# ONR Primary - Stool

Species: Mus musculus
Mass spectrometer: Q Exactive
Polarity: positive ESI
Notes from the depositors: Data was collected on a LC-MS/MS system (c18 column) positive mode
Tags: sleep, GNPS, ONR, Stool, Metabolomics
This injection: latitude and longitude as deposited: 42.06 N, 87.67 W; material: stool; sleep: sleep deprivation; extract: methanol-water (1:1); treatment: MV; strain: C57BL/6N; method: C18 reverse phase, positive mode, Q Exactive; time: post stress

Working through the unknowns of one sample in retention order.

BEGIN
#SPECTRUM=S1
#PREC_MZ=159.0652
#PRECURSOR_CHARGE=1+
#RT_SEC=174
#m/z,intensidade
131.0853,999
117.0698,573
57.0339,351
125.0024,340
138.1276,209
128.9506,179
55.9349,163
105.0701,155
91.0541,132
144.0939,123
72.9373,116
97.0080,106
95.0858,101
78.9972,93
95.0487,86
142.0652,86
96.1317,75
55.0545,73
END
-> Ion formula probably C7H11O4+. This scan alone may not settle the call.

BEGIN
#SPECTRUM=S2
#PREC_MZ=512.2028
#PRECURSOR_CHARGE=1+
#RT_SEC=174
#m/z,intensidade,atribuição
327.1331,999,C18H19N2O4+ (loss of C8H11NO4)
287.1384,352,C16H19N2O3+
148.0756,290,C9H10NO+
353.1125,285,C19H17N2O5+ (loss of C7H13NO3)
140.0705,275,C7H10NO2+
299.1394,245,C17H19N2O3+
84.0808,171,C5H10N+
70.0657,109,C4H8N+
267.1123,104,C16H15N2O2+
371.1231,91,C19H19N2O6+ (loss of C7H11NO2)
468.2126,90,C25H30N3O6+ (loss of CO2)
86.0967,84,C5H12N+
494.1896,65,C26H28N3O7+ (loss of H2O)
152.0704,63,C8H10NO2+
110.0720,61,C5H8N3+
328.1380,55,
405.9258,54,
261.1226,53,C14H17N2O3+
122.0595,49,C7H8NO+
94.0655,49,C6H8N+
189.8272,46,
171.0471,43,
156.0208,42,
56.0262,37,
END
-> Ion formula probably C26H30N3O8+.

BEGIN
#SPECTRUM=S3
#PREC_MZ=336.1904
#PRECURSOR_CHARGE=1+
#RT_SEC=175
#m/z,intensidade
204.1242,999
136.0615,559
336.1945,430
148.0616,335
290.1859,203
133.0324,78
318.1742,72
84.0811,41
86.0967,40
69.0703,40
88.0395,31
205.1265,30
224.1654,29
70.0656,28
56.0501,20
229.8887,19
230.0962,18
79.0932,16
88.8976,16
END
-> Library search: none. No confident formula. Precursor loses CH2O2 to 290.1859. By mass alone: 148.0616 C6H6N5+.

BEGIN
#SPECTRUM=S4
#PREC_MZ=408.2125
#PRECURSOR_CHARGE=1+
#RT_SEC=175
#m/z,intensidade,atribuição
86.0964,999,C5H12N+
215.1388,347,C10H19N2O3+ (loss of C10H11NO3)
243.1333,284,C11H19N2O4+ (loss of C9H11NO2)
277.1168,154,C14H17N2O4+ (loss of C6H13NO2)
166.0857,143,C9H12NO2+
120.0806,129,C8H10N+
102.0550,107,C4H8NO2+
231.1136,92,C13H15N2O2+ (loss of C7H15NO4)
84.0808,83,C5H10N+
70.0654,80,C4H8N+
84.0447,62,C4H6NO+
69.0702,42,C5H9+
232.9991,26,
174.0906,25,
130.0864,22,
116.0699,22,
216.1415,20,
87.1000,19,
129.1018,18,
249.1583,17,
90.9053,17,
END
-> [M+H]+ of C20H29N3O6; a weak lead is Ile-Glu-Phe, CCC(C)C(N)C(=O)NC(CCC(=O)O)C(=O)NC(Cc1ccccc1)C(=O)O or something close to it.
Possible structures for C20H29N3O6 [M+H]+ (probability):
  Ile-Glu-Phe, CCC(C)C(N)C(=O)NC(CCC(=O)O)C(=O)NC(Cc1ccccc1)C(=O)O: 0.34
  Leu-Glu-Phe, CC(C)CC(N)C(=O)NC(CCC(=O)O)C(=O)NC(Cc1ccccc1)C(=O)O: 0.09
  Glu-Ile-Phe, CCC(C)C(NC(=O)C(N)CCC(=O)O)C(=O)NC(Cc1ccccc1)C(=O)O: 0.04
  not listed: 0.53

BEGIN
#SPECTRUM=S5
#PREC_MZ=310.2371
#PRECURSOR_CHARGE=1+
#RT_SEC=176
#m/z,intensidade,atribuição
310.2367,999,C18H32NO3+ (precursor)
168.1016,80,C9H14NO2+ (loss of C9H18O)
84.0807,41,C5H10N+
247.0751,39,
292.1541,37,
139.0501,27,
70.0653,26,C4H8N+
292.1219,24,
129.0686,22,
72.0809,21,C4H10N+
81.0696,21,C6H9+
109.0643,21,C7H9O+
153.0416,20,
83.0852,20,C6H11+
222.1495,19,C13H20NO2+ (loss of C5H12O)
79.0546,19,C6H7+
216.0881,19,
291.1926,18,
306.8645,18,
125.0954,18,C8H13O+ (loss of C10H19NO2)
99.0805,17,C6H11O+
93.0699,17,C7H9+
169.8376,17,
97.1008,17,C7H13+
164.2122,17,
55.9385,15,
END
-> Ion C18H32NO3+, likely [M+H]+ of C18H31NO3; structure open.

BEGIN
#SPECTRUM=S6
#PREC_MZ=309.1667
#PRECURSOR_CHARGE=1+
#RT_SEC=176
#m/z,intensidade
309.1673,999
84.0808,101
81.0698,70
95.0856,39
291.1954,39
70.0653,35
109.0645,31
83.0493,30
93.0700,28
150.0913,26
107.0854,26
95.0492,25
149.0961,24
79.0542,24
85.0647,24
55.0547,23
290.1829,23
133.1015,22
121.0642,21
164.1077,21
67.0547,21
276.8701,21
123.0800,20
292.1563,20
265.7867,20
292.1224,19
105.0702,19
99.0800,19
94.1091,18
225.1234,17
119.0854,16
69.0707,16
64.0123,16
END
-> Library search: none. No confident formula. By mass alone: 150.0913 C9H12NO+, 133.1015 C10H13+, 119.0854 C9H11+, 107.0854 C8H11+, 105.0702 C8H9+, 95.0856 C7H11+, 95.0492 C6H7O+, 93.0700 C7H9+, 85.0647 C5H9O+, 84.0808 C5H10N+, 83.0493 C5H7O+, 81.0698 C6H9+, 79.0542 C6H7+, 70.0653 C4H8N+, 67.0547 C5H7+, 55.0547 C4H7+.

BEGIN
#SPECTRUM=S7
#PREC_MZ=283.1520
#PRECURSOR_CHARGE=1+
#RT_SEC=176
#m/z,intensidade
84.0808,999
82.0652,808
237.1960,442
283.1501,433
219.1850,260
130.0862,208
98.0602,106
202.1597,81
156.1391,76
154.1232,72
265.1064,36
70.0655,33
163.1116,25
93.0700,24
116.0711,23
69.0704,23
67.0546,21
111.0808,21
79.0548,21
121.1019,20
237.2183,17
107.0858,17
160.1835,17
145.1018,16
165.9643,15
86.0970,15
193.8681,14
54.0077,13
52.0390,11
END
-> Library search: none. No confident formula. By mass alone: 154.1232 C9H16NO+, 130.0862 C6H12NO2+, 98.0602 C5H8NO+, 84.0808 C5H10N+, 82.0652 C5H8N+.

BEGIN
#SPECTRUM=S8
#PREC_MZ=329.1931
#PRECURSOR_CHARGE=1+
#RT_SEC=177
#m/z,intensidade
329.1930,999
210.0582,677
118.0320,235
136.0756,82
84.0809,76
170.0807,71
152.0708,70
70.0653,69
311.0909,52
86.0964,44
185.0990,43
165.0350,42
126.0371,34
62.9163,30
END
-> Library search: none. No confident formula. By mass alone: 152.0708 C8H10NO2+, 136.0756 C8H10NO+, 86.0964 C5H12N+, 84.0809 C5H10N+, 70.0653 C4H8N+.

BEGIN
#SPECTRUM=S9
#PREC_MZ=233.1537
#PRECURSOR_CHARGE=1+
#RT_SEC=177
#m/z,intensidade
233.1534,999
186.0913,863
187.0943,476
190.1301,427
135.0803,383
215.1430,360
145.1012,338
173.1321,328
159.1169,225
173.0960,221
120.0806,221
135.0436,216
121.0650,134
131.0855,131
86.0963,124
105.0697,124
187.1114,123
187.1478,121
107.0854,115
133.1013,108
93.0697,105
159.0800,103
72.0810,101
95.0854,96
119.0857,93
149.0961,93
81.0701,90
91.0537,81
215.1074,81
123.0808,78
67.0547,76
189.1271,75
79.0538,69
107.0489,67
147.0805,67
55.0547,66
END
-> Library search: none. No confident formula. Precursor loses H2O to 215.1430, CH2O2 to 187.1478, C2H6O to 187.1114, C2H4O2 to 173.1321. By mass alone: 173.1321 C13H17+, 159.1169 C12H15+, 149.0961 C10H13O+, 145.1012 C11H13+, 135.0803 C9H11O+, 133.1013 C10H13+, 131.0855 C10H11+, 123.0808 C8H11O+, 121.0650 C8H9O+, 119.0857 C9H11+, 107.0854 C8H11+, 107.0489 C7H7O+, 105.0697 C8H9+, 95.0854 C7H11+, 93.0697 C7H9+, 91.0537 C7H7+, 86.0963 C5H12N+, 81.0701 C6H9+, 79.0538 C6H7+, 72.0810 C4H10N+, 67.0547 C5H7+, 55.0547 C4H7+.

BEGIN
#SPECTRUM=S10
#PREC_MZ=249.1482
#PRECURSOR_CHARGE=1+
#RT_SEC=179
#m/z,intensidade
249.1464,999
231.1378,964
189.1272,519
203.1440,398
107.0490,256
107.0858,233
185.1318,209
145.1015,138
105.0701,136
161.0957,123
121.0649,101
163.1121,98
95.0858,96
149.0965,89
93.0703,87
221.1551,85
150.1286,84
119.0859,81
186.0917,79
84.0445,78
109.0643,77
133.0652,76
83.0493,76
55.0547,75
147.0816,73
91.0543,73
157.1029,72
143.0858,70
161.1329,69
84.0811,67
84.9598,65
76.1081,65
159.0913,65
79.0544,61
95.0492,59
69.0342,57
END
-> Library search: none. No confident formula. Precursor loses H2O to 231.1378, CH2O2 to 203.1440, C2H4O2 to 189.1272, CH2O2 + H2O to 185.1318. By mass alone: 163.1121 C11H15O+, 161.1329 C12H17+, 149.0965 C10H13O+, 145.1015 C11H13+, 143.0858 C11H11+, 121.0649 C8H9O+, 119.0859 C9H11+, 107.0858 C8H11+, 107.0490 C7H7O+, 105.0701 C8H9+, 95.0858 C7H11+, 95.0492 C6H7O+, 93.0703 C7H9+, 91.0543 C7H7+, 84.0811 C5H10N+, 84.0445 C4H6NO+, 83.0493 C5H7O+, 79.0544 C6H7+, 55.0547 C4H7+.

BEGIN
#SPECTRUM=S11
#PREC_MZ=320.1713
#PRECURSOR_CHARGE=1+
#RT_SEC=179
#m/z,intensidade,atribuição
204.1242,999,C10H14N5+ (loss of C5H8O3)
136.0616,664,C5H6N5+ (loss of C10H16O3)
148.0616,300,C6H6N5+ (loss of C9H16O3)
320.1718,87,C15H22N5O3+ (precursor)
117.0546,76,C5H9O3+
205.1280,58,
99.0440,36,
69.0701,36,
71.0492,12,
73.0285,12,
END
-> Ion C15H22N5O3+, likely [M+H]+ of C15H21N5O3; structure open.
Possible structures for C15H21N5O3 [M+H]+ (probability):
  CC(C)=CCNc1ncnc2c1ncn2C1CC(O)C(CO)O1: 0.30
  5  -Deoxy-deoxyzeatin riboside, CC(C)=CCNc1ncnc2c1ncn2C1OC(C)C(O)C1O: 0.04
  not listed: 0.66

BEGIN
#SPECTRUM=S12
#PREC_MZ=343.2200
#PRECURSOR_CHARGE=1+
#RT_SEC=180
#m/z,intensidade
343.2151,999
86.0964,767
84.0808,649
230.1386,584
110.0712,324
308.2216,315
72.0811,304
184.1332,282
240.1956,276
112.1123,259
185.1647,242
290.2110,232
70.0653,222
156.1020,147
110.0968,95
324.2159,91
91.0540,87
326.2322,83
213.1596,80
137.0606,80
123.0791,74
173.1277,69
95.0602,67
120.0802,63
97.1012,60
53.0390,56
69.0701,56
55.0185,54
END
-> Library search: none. No confident formula. By mass alone: 120.0802 C8H10N+, 112.1123 C7H14N+, 110.0968 C7H12N+, 110.0712 C5H8N3+, 97.1012 C7H13+, 95.0602 C5H7N2+, 91.0540 C7H7+, 86.0964 C5H12N+, 84.0808 C5H10N+, 72.0811 C4H10N+, 70.0653 C4H8N+, 69.0701 C5H9+, 55.0185 C3H3O+, 53.0390 C4H5+.

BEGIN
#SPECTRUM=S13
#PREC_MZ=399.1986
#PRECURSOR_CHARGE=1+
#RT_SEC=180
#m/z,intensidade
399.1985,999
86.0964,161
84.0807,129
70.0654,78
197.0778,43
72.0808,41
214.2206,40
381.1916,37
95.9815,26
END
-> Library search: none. No confident formula. By mass alone: 86.0964 C5H12N+, 84.0807 C5H10N+, 72.0808 C4H10N+, 70.0654 C4H8N+.

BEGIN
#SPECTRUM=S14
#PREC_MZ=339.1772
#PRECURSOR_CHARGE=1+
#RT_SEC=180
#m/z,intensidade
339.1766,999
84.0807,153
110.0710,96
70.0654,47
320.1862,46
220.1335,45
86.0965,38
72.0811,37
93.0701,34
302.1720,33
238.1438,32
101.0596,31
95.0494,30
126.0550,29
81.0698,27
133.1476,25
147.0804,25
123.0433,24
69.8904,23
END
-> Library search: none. Ranked ion formulas (unconfirmed): C14H23N6O4+ (score 0.12, explains 80%). By mass alone: 126.0550 C6H8NO2+, 110.0710 C5H8N3+, 101.0596 C5H9O2+, 95.0494 C6H7O+, 93.0701 C7H9+, 86.0965 C5H12N+, 84.0807 C5H10N+, 81.0698 C6H9+, 72.0811 C4H10N+, 70.0654 C4H8N+.

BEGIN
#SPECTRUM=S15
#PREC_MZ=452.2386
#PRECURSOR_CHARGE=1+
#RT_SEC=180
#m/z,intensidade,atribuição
146.0810,999,C6H12NO3+
259.1647,563,C12H23N2O4+ (loss of C10H11NO3)
100.0755,416,C5H10NO+
86.0964,295,C5H12N+
84.0807,198,C5H10N+
70.0652,60,C4H8N+
97.1236,47,
120.0804,45,C8H10N+
72.0810,44,C4H10N+
276.1569,41,
106.8490,37,
147.0448,33,
END
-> Ion C22H34N3O7+, likely [M+H]+ of C22H33N3O7; structure open.

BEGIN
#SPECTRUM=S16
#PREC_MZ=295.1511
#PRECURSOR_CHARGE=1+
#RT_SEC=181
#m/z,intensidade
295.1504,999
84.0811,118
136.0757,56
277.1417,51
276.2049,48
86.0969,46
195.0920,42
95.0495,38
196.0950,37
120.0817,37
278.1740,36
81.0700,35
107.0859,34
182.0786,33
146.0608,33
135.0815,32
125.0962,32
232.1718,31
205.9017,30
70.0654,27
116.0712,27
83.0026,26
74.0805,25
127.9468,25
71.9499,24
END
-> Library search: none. No confident formula. Precursor loses H2O to 277.1417. By mass alone: 136.0757 C8H10NO+, 125.0962 C8H13O+, 116.0712 C5H10NO2+, 107.0859 C8H11+, 95.0495 C6H7O+, 86.0969 C5H12N+, 84.0811 C5H10N+, 81.0700 C6H9+, 70.0654 C4H8N+.
